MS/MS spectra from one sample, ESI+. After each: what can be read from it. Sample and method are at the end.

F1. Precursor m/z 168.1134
68.050 | 41 [C4H6N+ (C4H8N2O lost)] / 83.062 | 71 / 84.082 | 56 / 84.958 | 61 / 95.061 | 999 [C5H7N2+ (C3H7NO lost)] / 96.062 | 45 / 110.073 | 27 / 112.087 | 114 [C5H10N3+ (C3H4O lost)] / 124.050 | 113 [C5H6N3O+ (C3H8 lost)] / 126.057 | 26 / 149.045 | 175 / 150.051 | 37 / 150.105 | 28 / 166.074 | 63
Assignment: Ion formula probably C8H14N3O+. This spectrum alone may not be enough to confirm it. (p = 0.74). RT = 21 s

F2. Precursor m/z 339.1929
70.065 | 98 [C4H8N+] / 84.081 | 161 [C5H10N+] / 86.097 | 162 [C5H12N+] / 116.071 | 106 [C5H10NO2+] / 120.081 | 281 [C8H10N+] / 129.103 | 233 [C6H13N2O+] / 130.086 | 188 [C6H12NO2+] / 136.076 | 999 [C8H10NO+] / 137.078 | 100 / 147.113 | 273 [C6H15N2O2+ (C11H12O3 lost)] / 155.082 | 208 [C7H11N2O2+ (C10H16O3 lost)] / 249.161 | 102 / 305.182 | 132 / 337.107 | 78
Assignment: Ion formula probably C17H27N2O5+. (p = 0.63). RT = 155 s

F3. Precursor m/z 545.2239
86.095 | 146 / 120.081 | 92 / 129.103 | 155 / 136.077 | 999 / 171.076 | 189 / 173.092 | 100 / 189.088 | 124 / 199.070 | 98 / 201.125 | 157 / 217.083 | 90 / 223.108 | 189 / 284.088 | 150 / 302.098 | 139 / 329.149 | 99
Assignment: Small ions: 173.092 C7H13N2O3+, 129.103 C6H13N2O+, 120.081 C8H10N+. RT = 198 s

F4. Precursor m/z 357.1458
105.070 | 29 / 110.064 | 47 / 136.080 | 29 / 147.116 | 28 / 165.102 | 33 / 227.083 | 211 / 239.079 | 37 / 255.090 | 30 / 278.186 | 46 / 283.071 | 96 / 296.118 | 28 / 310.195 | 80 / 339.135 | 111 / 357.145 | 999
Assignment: Candidate ion formulas, none certain: C19H21N2O5+, score 0.36. Precursor loses H2O to 339.135. Small ions: 165.102 C9H13N2O+, 105.070 C8H9+. RT = 211 s

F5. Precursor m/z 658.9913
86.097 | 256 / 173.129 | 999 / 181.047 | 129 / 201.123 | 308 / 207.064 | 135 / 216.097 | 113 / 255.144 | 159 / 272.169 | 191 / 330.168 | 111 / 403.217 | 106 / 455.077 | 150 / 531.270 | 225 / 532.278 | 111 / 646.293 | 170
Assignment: Small ions: 173.129 C8H17N2O2+. RT = 233 s

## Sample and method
Organism or sample type: Acinonyx jubatus
Acquired on: maXis
Method: C18 UHPLC, maXis Q-TOF, positive mode
Material: feces
Treatment: beef-only diet
Extract: 50% methanol
Study: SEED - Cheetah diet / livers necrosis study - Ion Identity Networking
Keywords: cheetah, liver, diet, food, fecal
